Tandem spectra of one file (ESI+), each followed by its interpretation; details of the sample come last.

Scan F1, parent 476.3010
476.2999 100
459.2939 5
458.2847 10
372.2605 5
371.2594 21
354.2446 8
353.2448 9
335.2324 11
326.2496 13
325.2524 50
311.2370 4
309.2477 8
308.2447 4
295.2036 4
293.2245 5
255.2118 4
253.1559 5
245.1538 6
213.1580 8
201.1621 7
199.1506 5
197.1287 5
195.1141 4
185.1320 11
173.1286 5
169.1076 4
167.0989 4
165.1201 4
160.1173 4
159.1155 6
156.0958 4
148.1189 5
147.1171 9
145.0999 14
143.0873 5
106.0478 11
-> Tentative composition C27H42NO6+. A better scan would help confirm this. Estimated probability 0.81. Eluted at 4.5 min.
Annotated peaks: 145.0999 C11H13+; 159.1155 C12H15+; 185.1320 C14H17+; 201.1621 C15H21+; 253.1559 C18H21O+; 293.2245 C22H29+ (C5H13NO6 lost); 295.2036 C21H27O+ (C6H15NO5 lost); 325.2524 C23H33O+ (C4H9NO5 lost); 353.2448 C24H33O2+ (C3H9NO4 lost); 458.2847 C27H40NO5+ (H2O lost); 476.2999 precursor

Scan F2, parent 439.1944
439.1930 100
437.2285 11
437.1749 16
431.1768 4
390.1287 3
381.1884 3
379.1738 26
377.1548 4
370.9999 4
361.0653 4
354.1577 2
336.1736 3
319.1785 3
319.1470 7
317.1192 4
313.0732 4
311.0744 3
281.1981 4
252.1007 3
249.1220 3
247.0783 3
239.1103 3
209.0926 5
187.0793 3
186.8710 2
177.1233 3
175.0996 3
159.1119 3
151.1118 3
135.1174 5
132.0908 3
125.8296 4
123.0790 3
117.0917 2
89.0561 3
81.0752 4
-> Tentative composition C20H32NaO9+. Eluted at 4.5 min.

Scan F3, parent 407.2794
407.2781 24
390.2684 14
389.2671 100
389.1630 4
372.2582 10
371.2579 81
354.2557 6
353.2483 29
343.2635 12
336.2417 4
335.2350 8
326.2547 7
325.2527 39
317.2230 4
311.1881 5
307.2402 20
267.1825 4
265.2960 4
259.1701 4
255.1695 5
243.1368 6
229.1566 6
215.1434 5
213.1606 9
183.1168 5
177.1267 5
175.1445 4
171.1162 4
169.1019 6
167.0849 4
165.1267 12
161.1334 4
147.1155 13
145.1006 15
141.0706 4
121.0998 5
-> [M+H]+ of C24H38O5; probably 3-alpha-7-beta-12-keto, CC(CCC(=O)O)C1CCC2C3C(O)CC4CC(O)CCC4(C)C3CC(=O)C12C or a near isomer. Likely class: Steroids and steroid derivatives. Estimated probability 0.75. Eluted at 4.5 min.
Annotated peaks: 121.0998 C9H13+; 145.1006 C11H13+; 147.1155 C11H15+; 165.1267 C11H17O+; 171.1162 C13H15+; 177.1267 C12H17O+; 183.1168 C14H15+; 229.1566 C16H21O+ (C8H18O4 lost); 307.2402 C23H31+ (CH8O5 lost); 317.2230 C24H29+ (H10O5 lost); 335.2350 C24H31O+ (H8O4 lost); 371.2579 C24H35O3+ (2 H2O lost); 389.2671 C24H37O4+ (H2O lost); 407.2781 precursor
Structure candidates for C24H38O5 [M+H]+, most likely first: 3-alpha-7-beta-12-keto, CC(CCC(=O)O)C1CCC2C3C(O)CC4CC(O)CCC4(C)C3CC(=O)C12C 24%; CC(CCC(=O)O)C1CCC2C3C(=O)CC4CC(O)CCC4(C)C3C(O)CC12C 9%; 3alpha,12beta-Dihydroxy-11-oxo-5beta-cholan-24-oic Acid, CC(CCC(=O)O)C1CCC2C3CCC4CC(O)CCC4(C)C3C(=O)C(O)C12C 8%; CC(CCC(=O)O)C1CC(=O)C2C3CCC4CC(O)CCC4(C)C3CC(O)C12C 3%; something else 56%

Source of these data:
Sample origin: Homo sapiens
Acquired on: maXis
Study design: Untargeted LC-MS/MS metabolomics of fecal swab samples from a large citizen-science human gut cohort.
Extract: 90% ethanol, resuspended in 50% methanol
Clinical group: healthy
Material: feces
Data set: AmericanGut3K dataset
